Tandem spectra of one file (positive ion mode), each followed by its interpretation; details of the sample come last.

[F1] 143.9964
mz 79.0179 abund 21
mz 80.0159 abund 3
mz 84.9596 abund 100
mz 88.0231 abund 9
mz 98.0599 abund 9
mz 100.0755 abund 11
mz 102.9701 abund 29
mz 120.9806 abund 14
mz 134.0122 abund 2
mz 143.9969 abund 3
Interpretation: Reads as calcium adduct ion (CaC3H6NO3+). Retention time: 189 s.

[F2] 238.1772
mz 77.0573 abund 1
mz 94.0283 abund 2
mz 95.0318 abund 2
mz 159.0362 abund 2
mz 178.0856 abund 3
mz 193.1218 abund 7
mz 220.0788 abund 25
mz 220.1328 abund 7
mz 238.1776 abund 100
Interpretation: Ion formula C12H25NNaO2+; adduct and structure open. This ion alone may not settle the call. Retention time: 191 s.

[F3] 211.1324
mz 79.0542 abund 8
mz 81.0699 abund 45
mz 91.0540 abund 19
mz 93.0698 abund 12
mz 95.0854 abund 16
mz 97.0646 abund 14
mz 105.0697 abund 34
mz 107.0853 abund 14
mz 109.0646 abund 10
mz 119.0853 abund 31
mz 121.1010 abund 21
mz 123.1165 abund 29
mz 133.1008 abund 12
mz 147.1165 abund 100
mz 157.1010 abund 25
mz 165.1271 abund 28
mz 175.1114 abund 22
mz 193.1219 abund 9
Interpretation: A weak lead: FA 12:2;O2, C12H20O4, [M+H-H2O]+. Retention time: 192 s.
Peaks: 193.1219 C12H17O2+ (loss of H2O) | 175.1114 C12H15O+ (loss of 2 H2O) | 165.1271 C11H17O+ (loss of CH2O2) | 157.1010 C12H13+ (loss of 3 H2O) | 147.1165 C11H15+ (loss of CH2O2 + H2O) | 133.1008 C10H13+ (loss of C2H6O3) | 123.1165 C9H15+ (loss of C3H4O3) | 121.1010 C9H13+ (loss of C3H6O3) | 119.0853 C9H11+ (loss of C3H8O3) | 109.0646 C7H9O+ | 107.0853 C8H11+ | 105.0697 C8H9+ | 97.0646 C6H9O+ | 95.0854 C7H11+ | 93.0698 C7H9+ | 91.0540 C7H7+ | 81.0699 C6H9+ | 79.0542 C6H7+

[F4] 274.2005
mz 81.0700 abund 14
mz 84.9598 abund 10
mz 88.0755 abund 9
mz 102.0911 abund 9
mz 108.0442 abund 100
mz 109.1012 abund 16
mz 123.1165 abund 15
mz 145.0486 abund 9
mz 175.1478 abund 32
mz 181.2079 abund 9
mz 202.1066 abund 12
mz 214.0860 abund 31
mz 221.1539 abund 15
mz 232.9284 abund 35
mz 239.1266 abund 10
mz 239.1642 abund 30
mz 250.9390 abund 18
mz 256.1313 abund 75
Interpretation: Tentative composition C14H28NO4+. Retention time: 193 s.
Peaks: 239.1642 C14H23O3+ (loss of H2O + NH3) | 221.1539 C14H21O2+ (loss of 2 H2O + NH3) | 202.1066 C9H16NO4+ (loss of C5H12) | 175.1478 C13H19+ (loss of CH9NO4) | 145.0486 C6H9O4+ | 123.1165 C9H15+ | 109.1012 C8H13+ | 81.0700 C6H9+

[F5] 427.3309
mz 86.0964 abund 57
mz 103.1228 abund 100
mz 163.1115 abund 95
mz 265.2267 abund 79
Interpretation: Ion C27H43N2O2+, likely [M+H]+ of C27H42N2O2; structure open. Likely class: Benzene and substituted derivatives. Retention time: 193 s.
Peaks: 265.2267 C16H29N2O+ | 163.1115 C11H15O+ | 103.1228 C5H15N2+ | 86.0964 C5H12N+

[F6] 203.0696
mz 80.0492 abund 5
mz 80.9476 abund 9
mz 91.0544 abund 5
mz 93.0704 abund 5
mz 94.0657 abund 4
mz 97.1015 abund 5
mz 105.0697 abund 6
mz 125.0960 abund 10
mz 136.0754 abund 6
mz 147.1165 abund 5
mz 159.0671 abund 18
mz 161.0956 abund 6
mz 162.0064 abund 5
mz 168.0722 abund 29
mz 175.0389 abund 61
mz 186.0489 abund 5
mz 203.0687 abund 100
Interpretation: Tentative composition C12H11O3+. Retention time: 197 s.

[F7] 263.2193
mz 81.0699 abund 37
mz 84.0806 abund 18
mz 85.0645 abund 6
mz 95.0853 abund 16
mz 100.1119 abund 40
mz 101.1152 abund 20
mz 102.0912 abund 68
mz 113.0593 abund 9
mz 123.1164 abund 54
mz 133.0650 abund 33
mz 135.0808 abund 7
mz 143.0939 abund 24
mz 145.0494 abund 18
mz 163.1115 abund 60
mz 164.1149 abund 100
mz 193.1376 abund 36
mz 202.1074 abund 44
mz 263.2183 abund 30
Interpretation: Ion C17H28NO+, likely [M+H]+ of C17H27NO; structure open. What was isolated is the M+1 isotope of that ion. Retention time: 198 s.

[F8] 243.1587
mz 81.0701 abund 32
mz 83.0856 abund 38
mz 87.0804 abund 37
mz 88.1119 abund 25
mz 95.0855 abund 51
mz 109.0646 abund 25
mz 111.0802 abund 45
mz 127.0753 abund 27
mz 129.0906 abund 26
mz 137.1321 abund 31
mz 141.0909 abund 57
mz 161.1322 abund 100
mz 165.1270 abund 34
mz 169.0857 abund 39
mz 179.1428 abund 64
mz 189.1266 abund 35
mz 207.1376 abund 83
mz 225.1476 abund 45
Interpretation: Ion C13H23O4+, likely [M+H]+ of C13H22O4; structure open. Retention time: 200 s.
Peaks: 225.1476 C13H21O3+ (loss of H2O) | 207.1376 C13H19O2+ (loss of 2 H2O) | 189.1266 C13H17O+ (loss of 3 H2O) | 179.1428 C12H19O+ (loss of CH2O2 + H2O) | 169.0857 C9H13O3+ (loss of C4H10O) | 165.1270 C11H17O+ (loss of C2H6O3) | 161.1322 C12H17+ (loss of CH6O4) | 141.0909 C8H13O2+ | 137.1321 C10H17+ | 129.0906 C7H13O2+ | 127.0753 C7H11O2+ | 111.0802 C7H11O+ | 109.0646 C7H9O+ | 95.0855 C7H11+ | 87.0804 C5H11O+ | 83.0856 C6H11+ | 81.0701 C6H9+

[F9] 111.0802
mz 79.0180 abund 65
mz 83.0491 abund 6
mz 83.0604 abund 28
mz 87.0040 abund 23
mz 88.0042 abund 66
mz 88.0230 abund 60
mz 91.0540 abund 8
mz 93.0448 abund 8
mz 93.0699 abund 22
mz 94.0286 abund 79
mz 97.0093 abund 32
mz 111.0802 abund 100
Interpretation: Ion formula C7H11O+; adduct and structure open. May be an in-source fragment. Much of the strong signal is not assigned to this ion. Retention time: 204 s.

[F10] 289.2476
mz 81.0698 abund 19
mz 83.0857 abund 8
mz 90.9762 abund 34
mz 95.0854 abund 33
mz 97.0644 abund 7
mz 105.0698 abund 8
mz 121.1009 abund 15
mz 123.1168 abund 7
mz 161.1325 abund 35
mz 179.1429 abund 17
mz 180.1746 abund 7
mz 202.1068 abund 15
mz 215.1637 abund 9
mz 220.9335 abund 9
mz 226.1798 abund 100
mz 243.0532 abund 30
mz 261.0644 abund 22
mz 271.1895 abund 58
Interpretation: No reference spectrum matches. No confident formula. By mass alone: 83.0857 C6H11+, 81.0698 C6H9+. Retention time: 206 s.

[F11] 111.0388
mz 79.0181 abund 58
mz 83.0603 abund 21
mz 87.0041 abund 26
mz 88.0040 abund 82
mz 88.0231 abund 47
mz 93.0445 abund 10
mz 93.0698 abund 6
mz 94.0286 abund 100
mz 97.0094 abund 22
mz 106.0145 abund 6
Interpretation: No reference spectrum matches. No confident formula. Retention time: 207 s.

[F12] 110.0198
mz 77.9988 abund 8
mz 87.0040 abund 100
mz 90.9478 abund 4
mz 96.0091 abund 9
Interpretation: Reads as magnesium adduct ion (MgC2H4N3O+). Retention time: 208 s.

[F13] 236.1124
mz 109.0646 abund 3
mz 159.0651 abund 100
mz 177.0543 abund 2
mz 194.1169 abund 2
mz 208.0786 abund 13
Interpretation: [M+NH4]+ of C9H14O6; best candidate, uncertain: triacetin, CC(=O)OCC(COC(C)=O)OC(C)=O. Retention time: 209 s.
Peaks: 159.0651 C7H11O4+ (loss of C2H7NO2)
Ranked candidates for C9H14O6 [M+NH4]+: triacetin, CC(=O)OCC(COC(C)=O)OC(C)=O (53%) | not listed (47%)

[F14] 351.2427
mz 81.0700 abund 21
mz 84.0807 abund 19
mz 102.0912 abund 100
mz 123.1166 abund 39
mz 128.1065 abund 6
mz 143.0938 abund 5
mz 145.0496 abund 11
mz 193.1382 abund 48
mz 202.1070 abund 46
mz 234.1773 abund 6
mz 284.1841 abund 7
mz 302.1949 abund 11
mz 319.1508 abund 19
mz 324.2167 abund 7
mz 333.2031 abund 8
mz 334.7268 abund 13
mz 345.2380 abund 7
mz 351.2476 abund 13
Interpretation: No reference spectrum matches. No confident formula. By mass alone: 123.1166 C9H15+, 102.0912 C5H12NO+, 84.0807 C5H10N+, 81.0700 C6H9+. Commonly read as 84.0807 (lysine or pipecolate immonium), though other structures fit. Retention time: 209 s.

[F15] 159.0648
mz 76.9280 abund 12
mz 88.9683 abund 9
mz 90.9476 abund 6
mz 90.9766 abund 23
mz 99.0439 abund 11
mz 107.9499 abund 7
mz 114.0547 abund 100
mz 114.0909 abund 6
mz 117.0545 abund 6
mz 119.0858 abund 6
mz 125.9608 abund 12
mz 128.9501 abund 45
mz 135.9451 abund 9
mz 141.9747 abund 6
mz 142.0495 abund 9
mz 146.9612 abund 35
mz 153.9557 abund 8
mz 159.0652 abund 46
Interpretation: Likely inorganic or metal-containing ion. This scan alone may not settle the call. Retention time: 213 s.

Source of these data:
Organism or sample type: Homo sapiens
Acquired on: Q Exactive
Study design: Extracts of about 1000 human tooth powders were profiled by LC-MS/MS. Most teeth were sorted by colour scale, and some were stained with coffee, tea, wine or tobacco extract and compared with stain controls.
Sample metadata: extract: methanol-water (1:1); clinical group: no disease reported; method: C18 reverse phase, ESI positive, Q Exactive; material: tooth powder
Study: phase2 1000 teeth
Repository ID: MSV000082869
